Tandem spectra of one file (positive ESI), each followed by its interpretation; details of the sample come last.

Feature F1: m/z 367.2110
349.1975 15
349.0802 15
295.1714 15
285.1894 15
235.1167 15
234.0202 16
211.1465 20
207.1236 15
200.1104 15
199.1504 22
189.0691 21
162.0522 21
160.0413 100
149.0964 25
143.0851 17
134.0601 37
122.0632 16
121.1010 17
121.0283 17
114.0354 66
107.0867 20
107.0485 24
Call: C20H31O6+; most likely C20H30O6 as [M+H]+. No structure assigned. Much of the strong signal is not assigned to this ion. tR 4.1 min.

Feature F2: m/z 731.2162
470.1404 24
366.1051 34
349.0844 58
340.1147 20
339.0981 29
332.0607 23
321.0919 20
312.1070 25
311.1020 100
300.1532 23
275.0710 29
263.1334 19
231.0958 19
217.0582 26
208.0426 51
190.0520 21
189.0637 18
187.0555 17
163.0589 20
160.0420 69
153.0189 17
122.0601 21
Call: Tentatively CC1(C)SC(C(NC(=O)C(N)c2ccc(O)cc2)C(=O)NC(C(=O)NC2C(=O)N3C2SC(C)(C)C3C(=O)O)c2ccc(O)cc2)NC1C(=O)O or a related isomer (C32H38N6O10S2, [M+H]+). tR 4.1 min.
Annotated peaks: 263.1334 C9H19N4O5+ | 231.0958 C9H15N2O5+ | 208.0426 C10H10NO2S+ | 190.0520 C7H12NO3S+ | 187.0555 C3H11N2O7+ | 163.0589 C6H11O5+ | 160.0420 C6H10NO2S+ | 122.0601 C7H8NO+
Structure candidates for C32H38N6O10S2 [M+H]+, most likely first: CC1(C)SC(C(NC(=O)C(N)c2ccc(O)cc2)C(=O)NC(C(=O)NC2C(=O)N3C2SC(C)(C)C3C(=O)O)c2ccc(O)cc2)NC1C(=O)O (0.68) | not listed (0.32)

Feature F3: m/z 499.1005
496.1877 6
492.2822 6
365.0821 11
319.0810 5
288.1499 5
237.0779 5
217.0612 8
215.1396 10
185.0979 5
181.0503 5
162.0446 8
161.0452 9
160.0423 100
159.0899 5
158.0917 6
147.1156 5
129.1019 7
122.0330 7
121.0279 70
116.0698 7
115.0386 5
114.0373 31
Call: By mass alone: 158.0917 C6H12N3O2+, 147.1156 C11H15+, 129.1019 C6H13N2O+, 116.0698 C5H10NO2+. tR 4.1 min.

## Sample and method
The study covers: Homo sapiens, Rattus norvegicus
Mass spectrometer: maXis
Preparation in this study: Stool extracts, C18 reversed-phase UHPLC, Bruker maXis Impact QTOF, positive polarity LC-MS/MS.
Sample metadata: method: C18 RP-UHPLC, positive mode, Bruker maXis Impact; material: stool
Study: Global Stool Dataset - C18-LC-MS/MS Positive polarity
Keywords: Stool
